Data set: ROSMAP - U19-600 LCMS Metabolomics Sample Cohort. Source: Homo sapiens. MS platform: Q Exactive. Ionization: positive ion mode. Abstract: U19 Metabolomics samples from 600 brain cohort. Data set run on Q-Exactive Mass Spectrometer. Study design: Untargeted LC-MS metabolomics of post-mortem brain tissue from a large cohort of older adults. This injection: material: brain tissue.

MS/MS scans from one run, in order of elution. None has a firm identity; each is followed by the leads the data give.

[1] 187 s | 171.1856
Other peaks, <10% | 81.070 [C6H9+ loss of C4H14N2]	83.086 [C6H11+ loss of C4H12N2]	86.097 [C5H12N+ loss of C5H11N]	89.071	95.086	107.951	111.081	119.086	128.144 [C8H18N+ loss of C2H5N]	137.096	143.150	149.940
Main peaks, >10% | 67.055 [C5H7+]	72.081 [C4H10N+ loss of C6H13N]	100.113 [C6H14N+ loss of C4H9N]	109.101	113.108 [C6H13N2+ loss of C4H10]	130.967	142.146	148.977	155.107	171.186 [C10H23N2+ precursor]
Which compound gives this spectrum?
C10H23N2+; most likely C10H22N2 as [M+H]+. No structure assigned.

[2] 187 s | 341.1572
Other peaks, <10% | 71.050	74.097	85.029	91.887	95.050 [C6H7O+]	95.086	97.029	99.045 [C5H7O2+]	109.029 [C6H5O2+]	109.066 [C7H9O+]	140.047	151.075	153.091	155.071 [C8H11O3+]	163.076 [C10H11O2+]	199.061	312.285	325.092
Main peaks, >10% | 81.034 [C5H5O+]	111.081 [C7H11O+]	181.049 [C9H9O4+]	341.157 [C15H26NaO7+ precursor]
Best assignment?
A weak lead: MG 12:2;O3, C15H26O7, [M+Na]+. This ion alone may not settle the call.

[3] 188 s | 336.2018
Main peaks, >10% | 81.070 [C6H9+]	95.049 [C6H7O+]	95.086 [C7H11+]	101.116	107.086 [C8H11+]	120.081	125.096 [C8H13O+]	149.060 [C9H9O2+]	164.930	166.086 [C9H12NO2+]	171.101 [C9H15O3+]	172.180	173.081 [C8H13O4+]	176.070 [C10H10NO2+]	189.112 [C9H17O4+]	210.061 [C6H12NO7+]	227.128 [C12H19O4+]	245.139 [C12H21O5+ loss of C3H9NO2]	283.154 [C15H23O5+ loss of 2 H2O + NH3]	303.144	316.865	319.188
Which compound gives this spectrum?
The ion is C15H30NO7+. This scan alone may not settle the call.

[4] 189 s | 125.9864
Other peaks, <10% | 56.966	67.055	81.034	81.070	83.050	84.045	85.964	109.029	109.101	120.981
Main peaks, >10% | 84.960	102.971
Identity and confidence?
Likely calcium adduct ion: CaC3H4NO2+.

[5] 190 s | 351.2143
Other peaks, <10% | 79.055 [C6H7+]	81.070 [C6H9+]	95.086 [C7H11+]	97.065 [C6H9O+]	109.065 [C7H9O+]	109.101 [C8H13+]	123.081 [C8H11O+]	149.096 [C10H13O+]	157.101 [C12H13+]	159.066 [C7H11O4+]	164.921	164.930	173.096 [C12H13O+]	207.136 [C11H20NaO2+]	216.870	217.081	219.913	237.110 [C11H18NaO4+]	299.200	333.204 [C18H30NaO4+ loss of H2O]	335.183 [C17H28NaO5+ loss of CH4]
Main peaks, >10% | 351.214 [C18H32NaO5+ precursor]
What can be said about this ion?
Ion formula probably C18H32NaO5+. This scan alone may not settle the call.

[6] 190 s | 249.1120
Other peaks, <10% | 62.954	95.086 [C7H11+]	119.018	125.091	129.993	132.089	133.101 [C10H13+]	137.095 [C9H13O+]	157.065 [C11H9O+ loss of C3H8O3]	193.862
Main peaks, >10% | 91.888	99.044 [C5H7O2+]	109.065 [C7H9O+]	131.085 [C10H11+]	159.080 [C11H11O+ loss of C3H6O3]	187.076 [C12H11O2+ loss of C2H6O2]	233.154	249.112 [C14H17O4+ precursor]
What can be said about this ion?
Ion formula probably C14H17O4+.

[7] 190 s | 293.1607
Other peaks, <10% | 81.070 [C6H9+]	85.065 [C5H9O+]	93.070 [C7H9+]	95.086 [C7H11+]	97.065 [C6H9O+]	107.086 [C8H11+]	109.065 [C7H9O+]	109.101 [C8H13+]	119.086 [C9H11+]	123.081 [C8H11O+]	133.101 [C10H13+]	135.080 [C9H11O+]	135.117 [C10H15+]	138.049	147.117 [C11H15+]	153.091 [C9H13O2+]	175.148	229.074	275.150 [C14H19N4O2+ loss of H2O]
Main peaks, >10% | 99.045 [C5H7O2+]	137.046 [C5H5N4O+]	293.160 [C14H21N4O3+ precursor]
Best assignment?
Ion formula probably C14H21N4O3+. This spectrum alone may not be enough to confirm it.

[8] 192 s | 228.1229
Other peaks, <10% | 106.037	211.096
Main peaks, >10% | 105.034 [C7H5O+ benzoyl]	149.060 [C9H9O2+ loss of C2H9NO2]	150.063
What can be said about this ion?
Likely 2-(2-Hydroxyethoxy)ethyl benzoate, O=C(OCCOCCO)c1ccccc1 (C11H14O4, [M+NH4]+).
Chance of each structure for C11H14O4 [M+NH4]+: 2-(2-Hydroxyethoxy)ethyl benzoate, O=C(OCCOCCO)c1ccccc1: 82% | something else: 18%
